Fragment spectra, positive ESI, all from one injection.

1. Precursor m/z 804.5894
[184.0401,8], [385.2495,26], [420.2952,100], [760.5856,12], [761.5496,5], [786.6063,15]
Composition C47H83NO7P+; not identified further. This scan alone may not settle the call. tR 22.8 min.

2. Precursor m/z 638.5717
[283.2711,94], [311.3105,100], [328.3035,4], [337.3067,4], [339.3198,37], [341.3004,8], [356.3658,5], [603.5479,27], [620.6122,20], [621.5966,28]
Best ion formula, uncertain: C39H76NO5+. Much of the strong signal is not assigned to this ion. tR 23.5 min.

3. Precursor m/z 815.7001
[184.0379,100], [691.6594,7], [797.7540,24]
Best ion formula, uncertain: C47H96N2O6P+. Confidence 0.79. tR 24.0 min.

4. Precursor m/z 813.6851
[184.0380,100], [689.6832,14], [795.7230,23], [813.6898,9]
Tentatively the lipid SM 42:2;O2 (C47H93N2O6P, [M+H]+). This scan alone may not settle the call. Confidence 0.69. tR 23.0 min.

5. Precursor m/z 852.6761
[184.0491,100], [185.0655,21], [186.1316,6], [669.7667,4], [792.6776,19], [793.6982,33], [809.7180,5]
Tentatively the lipid PC 42:3 (C50H94NO8P, [M+H-H2O]+). The selected precursor is its M+2 isotope peak. Confidence 0.52. tR 22.9 min.

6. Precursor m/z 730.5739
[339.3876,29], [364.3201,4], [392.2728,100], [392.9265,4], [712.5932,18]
Composition C41H81NO7P+; not identified further. Likely class: Glycerophospholipids. This scan alone may not settle the call. Confidence 0.95. tR 23.0 min.

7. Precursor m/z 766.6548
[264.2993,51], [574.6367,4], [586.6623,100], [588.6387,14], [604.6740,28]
Composition C46H88NO7+; not identified further. This scan alone may not settle the call. tR 23.5 min.

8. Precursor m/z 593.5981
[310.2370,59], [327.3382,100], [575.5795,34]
[M+H]+ of C38H76N2O2; a weak lead is CCCCCCCCCCCCCCCCCC(=O)NCCNC(=O)CCCCCCCCCCCCCCCCC or something close to it. Confidence 0.63. tR 23.9 min.
Possible structures for C38H76N2O2 [M+H]+ (probability): CCCCCCCCCCCCCCCCCC(=O)NCCNC(=O)CCCCCCCCCCCCCCCCC 0.63 | not listed 0.37

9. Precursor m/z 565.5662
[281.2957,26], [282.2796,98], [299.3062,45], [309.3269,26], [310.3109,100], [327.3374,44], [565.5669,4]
[M+H]+ of C36H72N2O2; probably N-[2-(hexadecanoylamino)ethyl]octadecanamide, CCCCCCCCCCCCCCCCCC(=O)NCCNC(=O)CCCCCCCCCCCCCCC or a near isomer. Likely class: Fatty Acyls. Confidence 0.73. tR 22.8 min.
Possible structures for C36H72N2O2 [M+H]+ (probability): N-[2-(hexadecanoylamino)ethyl]octadecanamide, CCCCCCCCCCCCCCCCCC(=O)NCCNC(=O)CCCCCCCCCCCCCCC 0.73 | not listed 0.27

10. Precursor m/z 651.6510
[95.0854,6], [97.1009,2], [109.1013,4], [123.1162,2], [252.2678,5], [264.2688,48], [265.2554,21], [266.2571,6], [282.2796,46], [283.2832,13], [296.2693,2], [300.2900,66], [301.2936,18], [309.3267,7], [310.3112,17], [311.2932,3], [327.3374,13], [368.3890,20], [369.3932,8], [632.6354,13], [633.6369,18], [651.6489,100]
Likely inorganic or metal-containing ion. This scan alone may not settle the call. Confidence 0.78. tR 24.0 min.

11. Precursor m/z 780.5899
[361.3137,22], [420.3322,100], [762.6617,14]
Best ion formula, uncertain: C45H83NO7P+. tR 23.1 min.

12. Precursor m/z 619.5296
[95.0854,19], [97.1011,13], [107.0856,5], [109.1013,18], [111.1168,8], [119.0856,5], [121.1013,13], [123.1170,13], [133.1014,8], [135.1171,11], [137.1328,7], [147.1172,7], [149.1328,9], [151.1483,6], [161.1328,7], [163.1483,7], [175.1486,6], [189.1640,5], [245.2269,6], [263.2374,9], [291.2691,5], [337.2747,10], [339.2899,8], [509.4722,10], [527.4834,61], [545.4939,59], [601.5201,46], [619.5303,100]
Precursor loses H2O to 601.5201. Likely formula C39H70O5 ([M+H]+, ion C39H71O5+). Confidence 0.85. tR 22.5 min.

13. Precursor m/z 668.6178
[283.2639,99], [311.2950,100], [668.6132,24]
Best ion formula, uncertain: C41H82NO5+. tR 23.6 min.

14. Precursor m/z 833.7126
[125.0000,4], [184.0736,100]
Likely formula C47H97N2O7P ([M+H]+, ion C47H98N2O7P+). Confidence 0.89. tR 23.7 min.

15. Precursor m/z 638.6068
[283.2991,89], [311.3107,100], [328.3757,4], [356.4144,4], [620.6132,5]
Best ion formula, uncertain: C40H80NO4+. This scan alone may not settle the call. tR 23.7 min.

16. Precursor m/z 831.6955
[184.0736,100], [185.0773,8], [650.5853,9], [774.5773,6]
Likely formula C47H95N2O7P ([M+H]+, ion C47H96N2O7P+). Confidence 0.85. tR 22.5 min.

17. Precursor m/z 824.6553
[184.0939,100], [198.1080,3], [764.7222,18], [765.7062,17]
Best ion formula, uncertain: C48H91NO7P+. This scan alone may not settle the call. tR 22.9 min.

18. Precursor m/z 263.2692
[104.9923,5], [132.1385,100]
Best ion formula, uncertain: C14H35N2O2+. Confidence 0.74. tR 24.1 min.

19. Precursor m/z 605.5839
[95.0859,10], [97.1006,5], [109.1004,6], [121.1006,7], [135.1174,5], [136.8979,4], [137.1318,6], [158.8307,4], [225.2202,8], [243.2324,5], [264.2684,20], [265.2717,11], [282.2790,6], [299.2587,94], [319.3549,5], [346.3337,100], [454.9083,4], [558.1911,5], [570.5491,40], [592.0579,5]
Precursor loses H2O + NH3 to 570.5491. Small ions: 135.1174 C10H15+, 97.1006 C7H13+, 95.0859 C7H11+. No formula scored well. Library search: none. tR 22.7 min.

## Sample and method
Organism or sample type: Homo sapiens
Mass spectrometer: LTQ Velos ETD
Clinical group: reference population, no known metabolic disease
Material: blood plasma
Method: LC-MS/MS lipidomics positive mode
Study: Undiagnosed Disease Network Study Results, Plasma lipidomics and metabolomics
